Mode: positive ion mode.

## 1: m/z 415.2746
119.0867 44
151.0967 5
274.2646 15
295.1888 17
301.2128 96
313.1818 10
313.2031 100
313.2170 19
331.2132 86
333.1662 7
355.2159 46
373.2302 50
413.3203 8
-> Precursor loses C3H6 to 373.2302. Low-mass fragments fit 119.0867 C9H11+. Elutes at 135 s.

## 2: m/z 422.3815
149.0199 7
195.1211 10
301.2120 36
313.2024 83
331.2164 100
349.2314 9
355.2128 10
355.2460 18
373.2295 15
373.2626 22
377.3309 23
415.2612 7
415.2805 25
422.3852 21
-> Best ion formula, uncertain: C23H52NO5+. A better scan would help confirm this. Some main peaks are unassigned, so the spectrum may be mixed. Elutes at 135 s.

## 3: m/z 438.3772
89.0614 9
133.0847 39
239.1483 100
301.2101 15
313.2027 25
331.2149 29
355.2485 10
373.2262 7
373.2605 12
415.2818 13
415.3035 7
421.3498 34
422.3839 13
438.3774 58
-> Best ion formula, uncertain: C23H52NO6+. Elutes at 135 s.

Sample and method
Species: Homo sapiens
Sample: material: plasma
Dataset: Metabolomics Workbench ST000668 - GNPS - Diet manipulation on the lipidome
Keywords: Metabolomics Workbench, ST000668, MS analysis
